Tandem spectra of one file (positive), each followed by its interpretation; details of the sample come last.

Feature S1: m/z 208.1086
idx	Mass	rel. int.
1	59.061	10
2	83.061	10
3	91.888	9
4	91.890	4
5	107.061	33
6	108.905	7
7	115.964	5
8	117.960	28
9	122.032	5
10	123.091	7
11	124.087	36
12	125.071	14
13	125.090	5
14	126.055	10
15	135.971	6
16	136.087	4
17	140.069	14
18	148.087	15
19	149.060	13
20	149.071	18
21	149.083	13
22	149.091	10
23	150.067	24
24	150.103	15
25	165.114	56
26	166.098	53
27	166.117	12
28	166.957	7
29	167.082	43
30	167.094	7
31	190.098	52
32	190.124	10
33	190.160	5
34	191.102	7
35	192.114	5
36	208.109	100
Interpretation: The ion is C10H14N3O2+. Retention time: 8.3 min.
Peaks:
- 59.061 C2H7N2+
- 83.061 C4H7N2+
- 107.061 C6H7N2+
- 123.091 C7H11N2+ loss of C3H3NO2
- 124.087 C6H10N3+ loss of C4H4O2
- 125.071 C6H9N2O+ loss of C4H5NO
- 126.055 C6H8NO2+ loss of C4H6N2
- 136.087 C7H10N3+ loss of C3H4O2
- 148.087 C8H10N3+ loss of C2H4O2
- 149.060 C9H9O2+ loss of CH5N3
- 149.071 C8H9N2O+ loss of C2H5NO
- 150.067 C7H8N3O+ loss of C3H6O
- 150.103 C8H12N3+ loss of C2H2O2
- 166.098 C8H12N3O+ loss of C2H2O
- 167.082 C8H11N2O2+ loss of C2H3N
- 167.094 C9H13NO2+•
- 190.098 C10H12N3O+ loss of H2O
- 208.109 C10H14N3O2+ (precursor)

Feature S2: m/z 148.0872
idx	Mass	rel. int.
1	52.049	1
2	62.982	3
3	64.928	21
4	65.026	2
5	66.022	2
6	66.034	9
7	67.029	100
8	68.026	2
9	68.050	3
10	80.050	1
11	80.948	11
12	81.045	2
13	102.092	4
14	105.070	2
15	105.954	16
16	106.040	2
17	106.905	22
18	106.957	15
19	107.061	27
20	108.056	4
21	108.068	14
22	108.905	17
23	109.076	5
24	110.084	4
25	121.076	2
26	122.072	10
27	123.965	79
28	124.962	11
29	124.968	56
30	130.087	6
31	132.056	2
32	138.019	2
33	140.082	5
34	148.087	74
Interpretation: Low-mass fragments fit 122.072 C6H8N3+, 107.061 C6H7N2+, 67.029 C3H3N2+, 66.034 C4H4N+. Retention time: 8.2 min.

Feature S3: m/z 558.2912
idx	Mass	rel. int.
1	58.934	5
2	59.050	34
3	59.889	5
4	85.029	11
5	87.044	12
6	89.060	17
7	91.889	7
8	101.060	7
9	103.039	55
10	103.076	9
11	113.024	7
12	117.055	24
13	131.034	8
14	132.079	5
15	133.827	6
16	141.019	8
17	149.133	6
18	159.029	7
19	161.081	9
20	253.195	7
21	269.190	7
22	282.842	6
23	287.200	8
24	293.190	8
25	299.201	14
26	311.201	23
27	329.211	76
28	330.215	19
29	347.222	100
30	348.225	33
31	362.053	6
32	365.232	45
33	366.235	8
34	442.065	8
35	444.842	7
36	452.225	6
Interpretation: C27H44NO11+; most likely C27H40O11 as [M+NH4]+. No structure assigned. Retention time: 3.4 min.
Possible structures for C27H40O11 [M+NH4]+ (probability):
- Tetrahydroaldosterone-3-glucuronide, CC12CCC(OC3OC(C(=O)O)C(O)C(O)C3O)CC1CCC1C2C2CC3(C(O)O2)C(C(=O)CO)CCC13: 0.16
- CC12CCC(OC3OC(C(=O)O)C(O)C(O)C3O)CC1CCC1C2C(=O)CC2(C)C1CCC2(O)C(=O)CO: 0.10
- not listed: 0.74
Peaks:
- 59.050 C3H7O+
- 85.029 C4H5O2+
- 87.044 C4H7O2+
- 89.060 C4H9O2+
- 101.060 C5H9O2+
- 103.039 C4H7O3+
- 103.076 C5H11O2+
- 113.024 C5H5O3+
- 117.055 C5H9O3+
- 131.034 C5H7O4+
- 141.019 C6H5O4+
- 149.133 C11H17+
- 159.029 C6H7O5+
- 161.081 C7H13O4+
- 253.195 C19H25+
- 269.190 C19H25O+
- 287.200 C19H27O2+
- 293.190 C21H25O+
- 299.201 C20H27O2+
- 329.211 C21H29O3+
- 347.222 C21H31O4+
- 365.232 C21H33O5+

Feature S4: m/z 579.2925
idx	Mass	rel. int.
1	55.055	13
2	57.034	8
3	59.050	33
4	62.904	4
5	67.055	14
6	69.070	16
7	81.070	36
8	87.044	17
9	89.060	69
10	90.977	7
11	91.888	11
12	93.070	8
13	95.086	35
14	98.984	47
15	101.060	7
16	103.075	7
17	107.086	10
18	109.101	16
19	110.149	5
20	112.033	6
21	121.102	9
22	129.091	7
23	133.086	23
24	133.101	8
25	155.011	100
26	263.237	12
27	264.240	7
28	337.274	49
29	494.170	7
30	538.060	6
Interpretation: Tentative composition C27H48O11P+. Retention time: 4.9 min.
Peaks:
- 55.055 C4H7+
- 57.034 C3H5O+
- 59.050 C3H7O+
- 67.055 C5H7+
- 69.070 C5H9+
- 81.070 C6H9+
- 87.044 C4H7O2+
- 89.060 C4H9O2+
- 93.070 C7H9+
- 95.086 C7H11+
- 98.984 H4O4P+
- 101.060 C5H9O2+
- 103.075 C5H11O2+
- 107.086 C8H11+
- 109.101 C8H13+
- 121.102 C9H13+
- 129.091 C7H13O2+
- 133.086 C6H13O3+
- 133.101 C10H13+
- 155.011 C3H8O5P+
- 263.237 C18H31O+
- 337.274 C21H37O3+

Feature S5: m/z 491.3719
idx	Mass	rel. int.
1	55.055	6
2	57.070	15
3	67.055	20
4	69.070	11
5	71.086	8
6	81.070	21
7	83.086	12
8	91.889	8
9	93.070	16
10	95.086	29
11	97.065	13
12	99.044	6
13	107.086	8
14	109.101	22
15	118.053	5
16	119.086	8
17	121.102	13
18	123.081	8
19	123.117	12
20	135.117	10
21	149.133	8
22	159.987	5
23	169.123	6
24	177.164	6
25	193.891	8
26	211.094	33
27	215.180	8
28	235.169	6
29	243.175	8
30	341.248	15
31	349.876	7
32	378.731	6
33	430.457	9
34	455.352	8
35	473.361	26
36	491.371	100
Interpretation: Losses from the precursor: H2O to 473.361, 2 H2O to 455.352. Low-mass fragments fit 169.123 C10H17O2+, 149.133 C11H17+, 135.117 C10H15+, 123.117 C9H15+, 123.081 C8H11O+, 121.102 C9H13+, 119.086 C9H11+, 109.101 C8H13+, 107.086 C8H11+, 99.044 C5H7O2+, 97.065 C6H9O+, 95.086 C7H11+, 93.070 C7H9+, 83.086 C6H11+, 81.070 C6H9+, 71.086 C5H11+, 69.070 C5H9+, 67.055 C5H7+, 57.070 C4H9+, 55.055 C4H7+. Retention time: 6.5 min.

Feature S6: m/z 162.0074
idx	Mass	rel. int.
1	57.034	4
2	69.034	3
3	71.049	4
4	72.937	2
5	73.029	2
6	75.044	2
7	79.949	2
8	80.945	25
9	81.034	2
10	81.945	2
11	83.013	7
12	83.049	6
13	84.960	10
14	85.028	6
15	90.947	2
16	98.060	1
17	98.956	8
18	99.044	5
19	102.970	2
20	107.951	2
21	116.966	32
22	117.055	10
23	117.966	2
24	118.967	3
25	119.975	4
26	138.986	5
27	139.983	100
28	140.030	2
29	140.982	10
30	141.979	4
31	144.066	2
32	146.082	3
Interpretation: Reads as inorganic or metal-containing ion. Retention time: 9.9 min.

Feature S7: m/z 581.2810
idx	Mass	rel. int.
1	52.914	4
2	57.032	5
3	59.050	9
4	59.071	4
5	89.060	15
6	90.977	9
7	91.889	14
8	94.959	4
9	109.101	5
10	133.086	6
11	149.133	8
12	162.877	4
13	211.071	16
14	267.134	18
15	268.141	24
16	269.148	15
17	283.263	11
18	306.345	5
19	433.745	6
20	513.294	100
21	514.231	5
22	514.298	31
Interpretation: Low-mass fragments fit 149.133 C11H17+, 133.086 C6H13O3+, 109.101 C8H13+, 89.060 C4H9O2+, 59.050 C3H7O+. Retention time: 6.8 min.

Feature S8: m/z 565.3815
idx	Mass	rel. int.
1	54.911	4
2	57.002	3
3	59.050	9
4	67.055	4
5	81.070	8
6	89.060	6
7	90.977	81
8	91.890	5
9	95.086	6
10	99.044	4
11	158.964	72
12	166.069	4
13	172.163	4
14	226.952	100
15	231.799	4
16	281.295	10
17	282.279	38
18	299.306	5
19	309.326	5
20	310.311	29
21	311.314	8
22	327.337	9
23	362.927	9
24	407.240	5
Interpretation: Low-mass fragments fit 95.086 C7H11+, 89.060 C4H9O2+, 81.070 C6H9+, 59.050 C3H7O+. Retention time: 6.9 min.

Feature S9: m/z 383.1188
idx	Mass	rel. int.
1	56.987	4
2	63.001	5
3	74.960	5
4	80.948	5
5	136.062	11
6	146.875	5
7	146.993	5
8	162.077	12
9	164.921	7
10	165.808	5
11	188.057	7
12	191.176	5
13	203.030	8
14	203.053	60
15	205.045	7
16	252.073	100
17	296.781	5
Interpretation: [2M+Na]+ of C7H8N4O2; best candidate, uncertain: Theobromine, Cn1cnc2c1c(=O)[nH]c(=O)n2C. Another ion of the same compound would help confirm this. Retention time: 0.7 min.
Peaks:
- 136.062 C5H6N5+
- 162.077 C7H8N5+
- 188.057 C8H6N5O+
- 252.073 C9H10N5O4+

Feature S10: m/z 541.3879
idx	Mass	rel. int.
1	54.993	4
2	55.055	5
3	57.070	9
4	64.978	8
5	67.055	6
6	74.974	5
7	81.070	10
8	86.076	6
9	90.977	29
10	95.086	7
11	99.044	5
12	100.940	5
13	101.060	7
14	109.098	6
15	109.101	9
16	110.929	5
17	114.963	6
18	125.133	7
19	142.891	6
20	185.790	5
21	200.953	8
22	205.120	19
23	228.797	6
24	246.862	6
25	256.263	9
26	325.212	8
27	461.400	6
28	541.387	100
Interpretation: Low-mass fragments fit 125.133 C9H17+, 109.101 C8H13+, 101.060 C5H9O2+, 99.044 C5H7O2+, 95.086 C7H11+, 81.070 C6H9+, 67.055 C5H7+, 57.070 C4H9+, 55.055 C4H7+. Retention time: 6.6 min.

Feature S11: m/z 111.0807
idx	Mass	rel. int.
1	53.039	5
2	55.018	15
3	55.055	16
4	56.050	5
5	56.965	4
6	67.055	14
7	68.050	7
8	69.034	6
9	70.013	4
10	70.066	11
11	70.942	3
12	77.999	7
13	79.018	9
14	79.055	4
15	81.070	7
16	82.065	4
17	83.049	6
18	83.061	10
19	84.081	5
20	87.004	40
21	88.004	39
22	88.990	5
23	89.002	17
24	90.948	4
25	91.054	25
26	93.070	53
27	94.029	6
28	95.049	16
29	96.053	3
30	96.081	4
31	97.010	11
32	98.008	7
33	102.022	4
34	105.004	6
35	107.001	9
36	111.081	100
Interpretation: Losses from the precursor: H2O to 93.070, C2H4 to 83.049, CH2O to 81.070, C4H8 to 55.018. Low-mass fragments fit 95.049 C6H7O+, 93.070 C7H9+, 83.061 C4H7N2+, 83.049 C5H7O+, 82.065 C5H8N+, 81.070 C6H9+, 79.055 C6H7+, 70.066 C4H8N+, 69.034 C4H5O+, 68.050 C4H6N+, 67.055 C5H7+, 56.050 C3H6N+, 55.055 C4H7+, 55.018 C3H3O+, 53.039 C4H5+. Retention time: 1.7 min.

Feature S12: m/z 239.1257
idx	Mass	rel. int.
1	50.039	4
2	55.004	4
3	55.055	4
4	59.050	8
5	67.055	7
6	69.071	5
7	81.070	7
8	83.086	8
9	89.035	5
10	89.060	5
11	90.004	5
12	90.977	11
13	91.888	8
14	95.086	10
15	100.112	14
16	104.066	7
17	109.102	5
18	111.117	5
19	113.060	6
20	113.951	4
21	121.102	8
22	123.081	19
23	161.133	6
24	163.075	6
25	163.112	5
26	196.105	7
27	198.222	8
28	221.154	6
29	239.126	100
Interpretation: Tentative composition C11H20NaO4+. This spectrum alone may not be enough to confirm it. Retention time: 4.5 min.
Peaks:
- 55.055 C4H7+
- 59.050 C3H7O+
- 67.055 C5H7+
- 69.071 C5H9+
- 81.070 C6H9+
- 83.086 C6H11+
- 89.060 C4H9O2+
- 95.086 C7H11+
- 109.102 C8H13+
- 111.117 C8H15+
- 113.060 C6H9O2+
- 121.102 C9H13+
- 123.081 C8H11O+
- 163.112 C11H15O+ loss of H5NaO3
- 239.126 C11H20NaO4+ (precursor)

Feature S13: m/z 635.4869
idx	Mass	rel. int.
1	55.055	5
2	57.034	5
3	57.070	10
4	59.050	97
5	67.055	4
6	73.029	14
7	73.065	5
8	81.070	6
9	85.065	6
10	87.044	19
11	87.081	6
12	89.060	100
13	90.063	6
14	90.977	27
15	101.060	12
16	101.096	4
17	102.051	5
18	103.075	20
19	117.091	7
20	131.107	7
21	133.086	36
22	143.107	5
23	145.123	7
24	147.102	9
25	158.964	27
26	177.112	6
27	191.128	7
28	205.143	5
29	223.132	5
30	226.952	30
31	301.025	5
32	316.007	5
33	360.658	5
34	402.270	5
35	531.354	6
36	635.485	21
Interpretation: Low-mass fragments fit 147.102 C7H15O3+, 145.123 C8H17O2+, 143.107 C8H15O2+, 133.086 C6H13O3+, 131.107 C7H15O2+, 117.091 C6H13O2+, 103.075 C5H11O2+, 101.060 C5H9O2+, 89.060 C4H9O2+, 87.081 C5H11O+, 87.044 C4H7O2+, 85.065 C5H9O+, 81.070 C6H9+, 73.065 C4H9O+, 73.029 C3H5O2+, 59.050 C3H7O+, 57.070 C4H9+. Retention time: 6.9 min.

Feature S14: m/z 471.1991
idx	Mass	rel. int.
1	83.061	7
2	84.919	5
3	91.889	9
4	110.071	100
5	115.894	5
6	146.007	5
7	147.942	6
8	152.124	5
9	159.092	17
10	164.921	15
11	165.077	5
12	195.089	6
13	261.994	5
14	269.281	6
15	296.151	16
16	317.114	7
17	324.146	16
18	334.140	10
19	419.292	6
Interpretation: Likely NC(Cc1cnc[nH]1)C(=O)NC(Cc1c[nH]c2ccccc12)C(=O)NC(CCC(=O)O)C(=O)O or a close isomer (C22H26N6O6, [M+H]+). Likely class: Polypeptides. Retention time: 0.7 min.
Possible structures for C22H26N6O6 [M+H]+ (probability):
- NC(Cc1cnc[nH]1)C(=O)NC(Cc1c[nH]c2ccccc12)C(=O)NC(CCC(=O)O)C(=O)O: 0.74
- not listed: 0.26
Peaks:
- 83.061 C4H7N2+
- 110.071 C5H8N3+
- 159.092 C10H11N2+
- 195.089 C8H11N4O2+
- 317.114 C16H17N2O5+
- 324.146 C17H18N5O2+
- 334.140 C16H20N3O5+

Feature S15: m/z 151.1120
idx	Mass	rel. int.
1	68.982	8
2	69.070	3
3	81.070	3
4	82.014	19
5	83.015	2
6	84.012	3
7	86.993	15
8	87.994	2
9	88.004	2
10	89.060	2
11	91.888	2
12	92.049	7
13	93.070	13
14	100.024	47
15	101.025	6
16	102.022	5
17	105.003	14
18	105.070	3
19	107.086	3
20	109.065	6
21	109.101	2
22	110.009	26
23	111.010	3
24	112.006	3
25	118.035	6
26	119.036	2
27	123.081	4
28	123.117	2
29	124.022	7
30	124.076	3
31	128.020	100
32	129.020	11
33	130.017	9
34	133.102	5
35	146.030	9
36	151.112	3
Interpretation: The ion is C10H15O+. Much of the strong signal is not assigned to this ion. Retention time: 3.1 min.

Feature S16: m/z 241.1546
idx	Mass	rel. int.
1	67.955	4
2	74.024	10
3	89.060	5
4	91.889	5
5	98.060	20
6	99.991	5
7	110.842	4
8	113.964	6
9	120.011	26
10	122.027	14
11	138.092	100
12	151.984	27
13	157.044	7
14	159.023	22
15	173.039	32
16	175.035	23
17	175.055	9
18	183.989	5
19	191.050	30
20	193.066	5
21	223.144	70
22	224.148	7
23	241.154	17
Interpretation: Tentative composition C12H21N2O3+. Retention time: 1.0 min.
Peaks:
- 74.024 C2H4NO2+
- 98.060 C5H8NO+
- 138.092 C8H12NO+
- 223.144 C12H19N2O2+ loss of H2O
- 241.154 C12H21N2O3+ (precursor)

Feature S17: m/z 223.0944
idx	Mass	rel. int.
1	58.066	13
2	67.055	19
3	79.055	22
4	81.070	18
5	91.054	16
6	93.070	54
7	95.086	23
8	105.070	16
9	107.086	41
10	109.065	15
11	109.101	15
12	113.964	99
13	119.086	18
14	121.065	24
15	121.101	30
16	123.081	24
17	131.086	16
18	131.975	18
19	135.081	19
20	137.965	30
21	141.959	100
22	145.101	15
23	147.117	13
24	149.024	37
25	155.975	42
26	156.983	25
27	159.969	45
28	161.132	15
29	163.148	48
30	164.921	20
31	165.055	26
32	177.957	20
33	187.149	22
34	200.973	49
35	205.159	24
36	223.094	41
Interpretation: The ion is C10H16NaO4+. Another ion of the same compound would help confirm this. Much of the strong signal is not assigned to this ion. Retention time: 3.6 min.

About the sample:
Species: Homo sapiens
MS platform: Q Exactive
Study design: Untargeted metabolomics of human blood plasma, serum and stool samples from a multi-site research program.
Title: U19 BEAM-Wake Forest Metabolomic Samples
Keywords: Serum, Plasma, Fecal
Repository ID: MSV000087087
